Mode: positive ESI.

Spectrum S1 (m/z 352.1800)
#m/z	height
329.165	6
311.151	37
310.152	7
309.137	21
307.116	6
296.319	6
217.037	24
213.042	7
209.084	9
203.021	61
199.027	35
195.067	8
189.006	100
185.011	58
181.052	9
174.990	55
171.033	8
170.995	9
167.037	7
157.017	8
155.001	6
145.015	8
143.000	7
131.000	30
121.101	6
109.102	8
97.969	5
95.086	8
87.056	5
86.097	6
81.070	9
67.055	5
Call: Likely metal adduct ion. Retention 454 s.

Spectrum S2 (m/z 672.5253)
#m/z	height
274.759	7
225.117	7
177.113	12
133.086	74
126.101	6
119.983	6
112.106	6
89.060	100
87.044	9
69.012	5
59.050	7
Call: Peaks explained: 177.113 C8H17O4+, 133.086 C6H13O3+, 89.060 C4H9O2+. C34H74NO11+; most likely C34H70O11 as [M+NH4]+. No structure assigned. Class: Organooxygen compounds. Retention 454 s.
Possible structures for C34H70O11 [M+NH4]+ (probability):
  CCCCCCCCCCCCCCOCCOCCOCCOCCOCCOCCOCCOCCOCCOCCO: 28%
  CCCCCCCCCCCCC(C)OCCOCCOCCOCCOCCOCCOCCOCCOCCOCCO (in silico): 5%
  something else: 67%

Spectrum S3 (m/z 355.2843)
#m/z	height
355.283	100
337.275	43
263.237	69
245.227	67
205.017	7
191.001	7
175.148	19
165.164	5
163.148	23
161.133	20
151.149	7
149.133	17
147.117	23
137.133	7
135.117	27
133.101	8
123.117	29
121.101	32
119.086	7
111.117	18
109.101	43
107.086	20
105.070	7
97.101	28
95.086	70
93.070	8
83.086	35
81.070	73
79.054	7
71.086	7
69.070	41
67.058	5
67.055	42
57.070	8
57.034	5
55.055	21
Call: Mass differences fit H2O to 337.275. Fragments: 337.275 C21H37O3+, 263.237 C18H31O+, 245.227 C18H29+, 109.101 C8H13+, 95.086 C7H11+, 81.070 C6H9+. C21H39O4+; most likely C21H38O4 as [M+H]+. No structure assigned. Retention 455 s.

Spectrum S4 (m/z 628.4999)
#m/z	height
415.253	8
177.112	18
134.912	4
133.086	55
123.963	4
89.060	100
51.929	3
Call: Tentatively CCCCCCCCCCCCCCOCCOCCOCCOCCOCCOCCOCCOCCOCCO or a related isomer (C32H66O10, [M+NH4]+). Class: Organooxygen compounds. Retention 455 s.
Possible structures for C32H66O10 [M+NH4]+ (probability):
  CCCCCCCCCCCCCCOCCOCCOCCOCCOCCOCCOCCOCCOCCO: 66%
  something else: 34%

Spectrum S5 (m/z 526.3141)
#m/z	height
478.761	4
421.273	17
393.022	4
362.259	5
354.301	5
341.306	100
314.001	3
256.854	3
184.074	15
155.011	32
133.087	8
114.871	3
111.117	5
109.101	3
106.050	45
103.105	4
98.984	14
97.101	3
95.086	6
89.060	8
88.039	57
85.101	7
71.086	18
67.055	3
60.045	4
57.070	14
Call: Assigned ions: 341.306 C21H41O3+, 88.039 C3H6NO2+. Tentatively the lipid LPS 18:0 (C24H48NO9P, [M+H]+). Retention 456 s.

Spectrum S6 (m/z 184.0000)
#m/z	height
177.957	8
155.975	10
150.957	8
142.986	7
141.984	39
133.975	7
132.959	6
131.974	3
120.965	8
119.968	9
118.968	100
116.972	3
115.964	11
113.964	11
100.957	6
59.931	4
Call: Likely inorganic or metal-containing ion. Retention 456 s.

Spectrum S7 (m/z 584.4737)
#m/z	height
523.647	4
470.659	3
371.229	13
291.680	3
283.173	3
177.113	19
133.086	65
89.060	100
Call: Fragment formulas: 371.229 C16H35O9+, 177.113 C8H17O4+, 133.086 C6H13O3+, 89.060 C4H9O2+. Tentatively CCCCCCCCCCCCCCOCCOCCOCCOCCOCCOCCOCCOCCO or a related isomer (C30H62O9, [M+NH4]+). Class: Organooxygen compounds. Retention 457 s.
Possible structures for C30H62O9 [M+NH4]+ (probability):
  CCCCCCCCCCCCCCOCCOCCOCCOCCOCCOCCOCCOCCO: 60%
  something else: 40%

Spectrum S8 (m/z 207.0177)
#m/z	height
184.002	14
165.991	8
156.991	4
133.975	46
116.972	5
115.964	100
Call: Likely inorganic or metal-containing ion. This scan alone may not settle the call. Retention 457 s.

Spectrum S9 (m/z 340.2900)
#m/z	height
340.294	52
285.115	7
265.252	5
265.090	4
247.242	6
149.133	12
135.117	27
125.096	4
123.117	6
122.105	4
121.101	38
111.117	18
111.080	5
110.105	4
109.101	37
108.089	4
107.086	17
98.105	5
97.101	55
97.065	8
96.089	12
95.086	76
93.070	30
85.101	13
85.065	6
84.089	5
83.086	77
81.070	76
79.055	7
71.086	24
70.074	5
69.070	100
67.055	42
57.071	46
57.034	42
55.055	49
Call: Low-mass fragments fit 95.086 C7H11+, 83.086 C6H11+, 69.070 C5H9+. No confident formula. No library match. Retention 459 s.

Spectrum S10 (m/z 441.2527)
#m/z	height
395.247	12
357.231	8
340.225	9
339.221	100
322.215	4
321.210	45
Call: Mass differences fit CH2O2 to 395.247. Ranked ion formulas (unconfirmed): C21H37N4O4S+ 0.40; C20H43O6P2+ 0.24. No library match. Retention 460 s.

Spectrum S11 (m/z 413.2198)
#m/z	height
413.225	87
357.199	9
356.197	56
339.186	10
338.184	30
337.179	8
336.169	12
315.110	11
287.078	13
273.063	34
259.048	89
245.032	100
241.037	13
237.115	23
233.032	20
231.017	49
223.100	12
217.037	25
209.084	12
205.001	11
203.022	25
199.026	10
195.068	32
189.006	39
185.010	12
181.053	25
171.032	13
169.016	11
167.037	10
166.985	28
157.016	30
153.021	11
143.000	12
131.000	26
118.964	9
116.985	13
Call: Reads as calcium adduct ion (CaC18H35N3O5+). Retention 462 s.

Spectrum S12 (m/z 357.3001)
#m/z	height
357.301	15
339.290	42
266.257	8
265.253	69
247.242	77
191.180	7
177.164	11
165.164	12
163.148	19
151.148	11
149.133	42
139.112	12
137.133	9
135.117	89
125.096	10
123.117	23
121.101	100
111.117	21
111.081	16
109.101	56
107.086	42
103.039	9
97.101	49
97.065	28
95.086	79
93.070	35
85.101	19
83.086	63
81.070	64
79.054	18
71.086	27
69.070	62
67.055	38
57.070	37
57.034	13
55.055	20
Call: Mass differences fit H2O to 339.290. Tentatively the lipid MG 18:1 (C21H40O4, [M+H]+). Retention 462 s.

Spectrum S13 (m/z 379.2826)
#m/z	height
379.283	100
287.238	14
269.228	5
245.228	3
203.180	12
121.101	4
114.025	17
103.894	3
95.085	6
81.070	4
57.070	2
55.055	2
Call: Best ion formula, uncertain: C23H39O4+. This scan alone may not settle the call. Retention 463 s.

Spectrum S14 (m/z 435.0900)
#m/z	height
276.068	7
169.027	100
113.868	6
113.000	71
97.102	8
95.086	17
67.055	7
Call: Ranked ion formulas (unconfirmed): C13H24O14P+ 0.59; C18H20NaO11+ 0.36. The first would be C13H23O14P as [M+H]+. If C13H24O14P+: fragment formulas: 169.027 C4H10O5P+, 113.000 CH6O4P+. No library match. Retention 470 s.

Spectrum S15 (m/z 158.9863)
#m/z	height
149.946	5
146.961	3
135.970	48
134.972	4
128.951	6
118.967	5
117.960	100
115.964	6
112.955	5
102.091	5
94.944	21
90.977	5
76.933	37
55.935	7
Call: Likely inorganic or metal-containing ion. Retention 473 s.

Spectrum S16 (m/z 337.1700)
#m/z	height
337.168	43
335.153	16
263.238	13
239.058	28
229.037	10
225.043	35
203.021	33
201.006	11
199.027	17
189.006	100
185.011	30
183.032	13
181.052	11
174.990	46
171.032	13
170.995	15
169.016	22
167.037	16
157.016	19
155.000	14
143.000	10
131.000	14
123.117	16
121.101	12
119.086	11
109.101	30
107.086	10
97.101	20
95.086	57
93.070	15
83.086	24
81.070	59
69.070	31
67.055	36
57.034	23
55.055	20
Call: Low-mass fragments fit 95.086 C7H11+, 81.070 C6H9+, 67.055 C5H7+. No confident formula. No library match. Retention 475 s.

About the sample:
Species: Mus musculus
Mass spectrometer: Q Exactive
Study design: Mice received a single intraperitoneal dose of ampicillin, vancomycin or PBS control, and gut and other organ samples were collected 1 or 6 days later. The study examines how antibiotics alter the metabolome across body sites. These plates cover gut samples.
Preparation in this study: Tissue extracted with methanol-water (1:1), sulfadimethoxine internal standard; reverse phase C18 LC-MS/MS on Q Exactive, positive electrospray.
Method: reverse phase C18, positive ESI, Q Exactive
Extract: methanol-water (1:1)
Material: colon
Study: ABX 3D Mouse Plates 1-16
